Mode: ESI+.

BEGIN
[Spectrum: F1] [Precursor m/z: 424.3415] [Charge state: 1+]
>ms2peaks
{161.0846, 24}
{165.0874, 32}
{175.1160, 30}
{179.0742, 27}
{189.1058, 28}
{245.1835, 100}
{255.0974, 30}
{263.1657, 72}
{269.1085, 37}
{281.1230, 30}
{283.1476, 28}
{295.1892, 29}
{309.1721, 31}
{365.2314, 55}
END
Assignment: Best ion formula, uncertain: C25H46NO4+. Eluted at 6.6 min.

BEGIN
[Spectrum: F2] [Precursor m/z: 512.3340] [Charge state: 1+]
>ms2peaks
{104.1068, 71} C5H14NO+
{184.0733, 100} C5H15NO4P+
{258.1102, 4} C8H21NO6P+
{494.3242, 10} C24H49NO7P+ (loss of H2O)
{512.3348, 30} C24H51NO8P+ (precursor)
END
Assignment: Tentatively the lipid LPC 16:0;O (C24H50NO8P, [M+H]+). Eluted at 6.7 min.

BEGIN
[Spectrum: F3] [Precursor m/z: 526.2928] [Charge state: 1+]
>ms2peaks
{180.9681, 5}
{385.2244, 35} C23H31NO4+•
{467.1884, 4}
{508.2570, 100} C27H41O7P+•
{526.2953, 97} C27H45NO7P+ (precursor)
END
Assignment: Tentatively the lipid LPE 22:6 (C27H44NO7P, [M+H]+). This scan alone may not settle the call. Eluted at 6.8 min.

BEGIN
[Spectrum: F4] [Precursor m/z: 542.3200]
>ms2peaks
{104.1068, 40} C5H14NO+
{146.9819, 5} C2H5NaO4P+
{483.2483, 100} C23H41NaO7P+ (loss of C3H9N)
{542.3222, 19} C26H50NNaO7P+ (precursor)
END
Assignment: Likely formula C26H50NO7P ([M+Na]+, ion C26H50NNaO7P+). Eluted at 6.9 min.

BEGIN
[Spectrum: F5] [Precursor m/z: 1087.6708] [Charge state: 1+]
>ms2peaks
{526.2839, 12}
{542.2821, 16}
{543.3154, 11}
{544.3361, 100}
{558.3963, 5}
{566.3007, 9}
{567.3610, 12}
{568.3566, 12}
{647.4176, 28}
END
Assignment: Ion formula C56H101N2O14P2+; adduct and structure open. This scan alone may not settle the call. Some main peaks are unassigned, so the spectrum may be mixed. Eluted at 6.9 min.

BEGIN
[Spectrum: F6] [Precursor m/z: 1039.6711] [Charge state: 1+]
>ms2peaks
{104.1068, 56} C5H14NO+
{184.0733, 100} C5H15NO4P+
{502.3292, 18}
{520.3398, 99}
END
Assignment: Best ion formula, uncertain: C52H101N2O14P2+. Likely class: Glycerophospholipids. Eluted at 6.9 min.

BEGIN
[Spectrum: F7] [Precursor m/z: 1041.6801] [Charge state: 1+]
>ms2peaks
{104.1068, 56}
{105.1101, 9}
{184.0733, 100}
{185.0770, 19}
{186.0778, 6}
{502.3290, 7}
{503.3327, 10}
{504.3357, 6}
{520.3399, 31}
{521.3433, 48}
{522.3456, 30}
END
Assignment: Best ion formula, uncertain: C52H101N2O14P2+. The selected precursor is its M+2 isotope peak. Eluted at 6.9 min.

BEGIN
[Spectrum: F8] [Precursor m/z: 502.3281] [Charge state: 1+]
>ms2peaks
{361.3017, 27}
{443.2901, 100} C24H44O5P+ (loss of C2H5NO)
{484.3242, 79}
END
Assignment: Best ion formula, uncertain: C26H49NO6P+. This scan alone may not settle the call. Eluted at 7.0 min.

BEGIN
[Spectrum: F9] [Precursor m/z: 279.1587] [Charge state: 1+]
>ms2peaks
{95.0854, 9} C7H11+
{104.1067, 4}
{109.1007, 5} C8H13+
{149.0231, 100} C8H5O3+
{184.0730, 6}
{240.0989, 6}
END
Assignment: [M+H]+ of C16H22O4; a weak lead is Dibutyl phthalate, CCCCOC(=O)c1ccccc1C(=O)OCCCC or something close to it. Eluted at 7.0 min.
Candidates for C16H22O4 [M+H]+, with the chance of each: Dibutyl phthalate, CCCCOC(=O)c1ccccc1C(=O)OCCCC: 0.50 | Diisobutyl phthalate, CC(C)COC(=O)c1ccccc1C(=O)OCC(C)C: 0.07 | MEHP, CCCCC(CC)COC(=O)c1ccccc1C(=O)O: 0.05 | not listed: 0.38

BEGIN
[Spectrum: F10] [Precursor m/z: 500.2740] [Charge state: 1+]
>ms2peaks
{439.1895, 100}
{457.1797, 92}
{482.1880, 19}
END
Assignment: Ion formula C23H44NNaO7P+; adduct and structure open. This scan alone may not settle the call. Some main peaks are unassigned, so the spectrum may be mixed. Eluted at 7.1 min.

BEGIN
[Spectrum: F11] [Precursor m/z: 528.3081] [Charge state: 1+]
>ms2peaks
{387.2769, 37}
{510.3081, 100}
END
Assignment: Ion formula C27H47NO7P+; adduct and structure open. This scan alone may not settle the call. Some main peaks are unassigned, so the spectrum may be mixed. Eluted at 7.2 min.

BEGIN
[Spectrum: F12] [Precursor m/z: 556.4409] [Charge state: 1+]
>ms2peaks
{97.1010, 5} C7H13+
{117.0909, 9} C6H13O2+
{133.0859, 100} C6H13O3+
{177.1122, 30} C8H17O4+
{257.2479, 5} C16H33O2+
{371.2274, 5} C16H35O9+
{556.4390, 7} C28H62NO9+ (precursor)
END
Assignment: [M+NH4]+ of C28H58O9; probably Octaethylene glycol monododecyl ether, CCCCCCCCCCCCOCCOCCOCCOCCOCCOCCOCCOCCO or a near isomer. Eluted at 7.2 min.
Candidates for C28H58O9 [M+NH4]+, with the chance of each: Octaethylene glycol monododecyl ether, CCCCCCCCCCCCOCCOCCOCCOCCOCCOCCOCCOCCO: 0.71 | not listed: 0.29

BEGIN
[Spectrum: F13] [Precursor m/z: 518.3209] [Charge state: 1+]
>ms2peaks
{146.9818, 100} C2H5NaO4P+
{313.2738, 68} C19H37O3+
{459.2484, 94} C21H41NaO7P+ (loss of C3H9N)
{518.3219, 20} C24H50NNaO7P+ (precursor)
END
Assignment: Tentatively the lipid LPC 16:0 (C24H50NO7P, [M+Na]+). Eluted at 7.3 min.

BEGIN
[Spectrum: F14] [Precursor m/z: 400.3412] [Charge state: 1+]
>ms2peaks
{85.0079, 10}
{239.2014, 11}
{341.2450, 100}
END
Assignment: Best ion formula, uncertain: C23H46NO4+. This scan alone may not settle the call. Some main peaks are unassigned, so the spectrum may be mixed. Eluted at 7.4 min.

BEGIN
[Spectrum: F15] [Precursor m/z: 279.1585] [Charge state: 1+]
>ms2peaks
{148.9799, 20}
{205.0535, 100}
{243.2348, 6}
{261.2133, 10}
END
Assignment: Ion formula C16H23O4+; adduct and structure open. This scan alone may not settle the call. Some main peaks are unassigned, so the spectrum may be mixed. Eluted at 7.4 min.

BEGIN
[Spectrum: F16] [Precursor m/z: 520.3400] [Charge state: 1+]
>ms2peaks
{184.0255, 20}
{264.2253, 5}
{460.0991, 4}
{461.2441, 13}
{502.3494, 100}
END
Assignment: Ion formula C26H51NO7P+; adduct and structure open. This scan alone may not settle the call. Some main peaks are unassigned, so the spectrum may be mixed. Eluted at 7.5 min.

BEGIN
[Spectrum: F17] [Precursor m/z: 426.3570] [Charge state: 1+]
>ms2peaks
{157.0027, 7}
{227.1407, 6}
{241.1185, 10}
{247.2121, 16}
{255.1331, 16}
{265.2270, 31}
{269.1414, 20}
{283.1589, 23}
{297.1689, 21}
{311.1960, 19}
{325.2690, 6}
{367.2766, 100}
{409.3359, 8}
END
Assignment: Best ion formula, uncertain: C25H48NO4+. Some main peaks are unassigned, so the spectrum may be mixed. Eluted at 7.5 min.

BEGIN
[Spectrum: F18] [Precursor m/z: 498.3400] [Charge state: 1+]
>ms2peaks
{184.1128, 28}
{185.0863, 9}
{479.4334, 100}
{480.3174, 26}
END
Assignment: Best ion formula, uncertain: C27H48NO7+. This scan alone may not settle the call. Some main peaks are unassigned, so the spectrum may be mixed. Eluted at 7.6 min.

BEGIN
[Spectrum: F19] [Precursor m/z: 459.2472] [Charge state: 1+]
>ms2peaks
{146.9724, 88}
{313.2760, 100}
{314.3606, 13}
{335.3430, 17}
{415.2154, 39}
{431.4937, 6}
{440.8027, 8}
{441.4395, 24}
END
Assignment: Best ion formula, uncertain: C21H41NaO7P+. This scan alone may not settle the call. Eluted at 7.7 min.

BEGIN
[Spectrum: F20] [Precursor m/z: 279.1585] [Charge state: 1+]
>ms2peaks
{95.0853, 12} C7H11+
{109.1012, 11} C8H13+
{123.1171, 9} C9H15+
{135.1158, 5} C10H15+
{137.1321, 8} C10H17+
{149.0232, 100} C8H5O3+
{261.2216, 5}
END
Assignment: Likely formula C16H22O4 ([M+H]+, ion C16H23O4+). Eluted at 7.8 min.
Candidates for C16H22O4 [M+H]+, with the chance of each: Dibutyl phthalate, CCCCOC(=O)c1ccccc1C(=O)OCCCC: 0.30 | Diisobutyl phthalate, CC(C)COC(=O)c1ccccc1C(=O)OCC(C)C: 0.07 | MEHP, CCCCC(CC)COC(=O)c1ccccc1C(=O)O: 0.05 | not listed: 0.58

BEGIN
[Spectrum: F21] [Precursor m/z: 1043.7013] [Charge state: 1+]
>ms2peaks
{104.1068, 52} C5H14NO+
{184.0733, 87} C5H15NO4P+
{504.3448, 19} C26H51NO6P+
{522.3554, 100}
END
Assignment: Ion formula C52H105N2O14P2+; adduct and structure open. Eluted at 7.9 min.

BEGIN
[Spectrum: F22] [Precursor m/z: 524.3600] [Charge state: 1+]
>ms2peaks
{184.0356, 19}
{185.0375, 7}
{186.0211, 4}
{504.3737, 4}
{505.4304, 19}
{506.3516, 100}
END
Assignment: Best ion formula, uncertain: C26H53NO7P+. The selected precursor is its M+2 isotope peak. Eluted at 7.9 min.

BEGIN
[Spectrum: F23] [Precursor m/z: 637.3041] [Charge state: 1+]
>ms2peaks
{337.0239, 7} C11H15O8P2+
{393.0865, 16} C15H23O8P2+
{469.1179, 4} C21H27O8P2+
{525.1805, 39} C25H35O8P2+
{581.2428, 100} C29H43O8P2+ (loss of C4H8)
{637.3057, 13} C33H51O8P2+ (precursor)
END
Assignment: Best ion formula, uncertain: C33H51O8P2+. Another ion of the same compound would help confirm this. Eluted at 7.9 min.

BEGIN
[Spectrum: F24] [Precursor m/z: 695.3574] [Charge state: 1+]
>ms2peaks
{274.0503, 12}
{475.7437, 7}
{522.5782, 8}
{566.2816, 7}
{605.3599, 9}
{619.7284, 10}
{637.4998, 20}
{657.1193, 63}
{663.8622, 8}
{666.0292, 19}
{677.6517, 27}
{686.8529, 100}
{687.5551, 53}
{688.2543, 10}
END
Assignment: Best ion formula, uncertain: C35H57N2O8P2+. Another ion of the same compound would help confirm this. Some main peaks are unassigned, so the spectrum may be mixed. Eluted at 8.0 min.

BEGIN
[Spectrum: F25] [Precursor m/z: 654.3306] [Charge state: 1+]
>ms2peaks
{184.0741, 7} C5H15NO4P+
{313.1205, 6} C15H22O5P+
{337.0213, 4}
{369.1815, 19} C19H30O5P+
{393.0840, 7}
{469.1006, 4}
{525.1791, 23} C25H35O8P2+
{542.2037, 7}
{581.2419, 100} C29H43O8P2+ (loss of C4H11N)
{598.2698, 28} C29H46NO8P2+ (loss of C4H8)
{637.3045, 48} C33H51O8P2+ (loss of NH3)
{654.3328, 24} C33H54NO8P2+ (precursor)
END
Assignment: Best ion formula, uncertain: C33H54NO8P2+. Eluted at 8.0 min.

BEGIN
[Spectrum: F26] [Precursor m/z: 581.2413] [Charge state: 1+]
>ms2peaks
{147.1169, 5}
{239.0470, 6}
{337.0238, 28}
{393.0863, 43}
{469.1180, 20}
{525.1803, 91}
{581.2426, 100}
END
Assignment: Mass differences fit C4H8 to 525.1803. Low-mass fragments fit 147.1169 C11H15+. Eluted at 8.2 min.

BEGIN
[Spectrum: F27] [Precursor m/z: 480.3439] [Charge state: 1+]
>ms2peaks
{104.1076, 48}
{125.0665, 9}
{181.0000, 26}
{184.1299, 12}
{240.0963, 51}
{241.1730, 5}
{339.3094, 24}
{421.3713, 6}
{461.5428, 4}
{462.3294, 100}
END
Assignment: Best ion formula, uncertain: C24H51NO6P+. Eluted at 8.2 min.

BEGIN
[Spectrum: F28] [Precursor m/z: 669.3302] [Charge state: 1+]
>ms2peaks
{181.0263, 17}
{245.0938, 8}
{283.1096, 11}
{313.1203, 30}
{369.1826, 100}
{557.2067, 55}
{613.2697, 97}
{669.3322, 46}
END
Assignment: Mass differences fit C4H8 to 613.2697. Candidate ion formulas, none certain: C34H55O9P2+, score 0.14. Eluted at 8.2 min.

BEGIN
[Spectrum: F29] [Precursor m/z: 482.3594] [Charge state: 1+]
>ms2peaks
{104.1068, 100} C5H14NO+
{124.9998, 4} C2H6O4P+
{184.0733, 21} C5H15NO4P+
{482.3602, 60} C24H53NO6P+ (precursor)
END
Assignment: Probably LPC O-16:0, C24H52NO6P, as [M+H]+. Eluted at 8.3 min.

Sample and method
Organism: Homo sapiens
Mass spectrometer: LTQ Velos ETD
Material: blood plasma
Clinical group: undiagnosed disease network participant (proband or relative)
Method: LC-MS/MS lipidomics positive mode
Study: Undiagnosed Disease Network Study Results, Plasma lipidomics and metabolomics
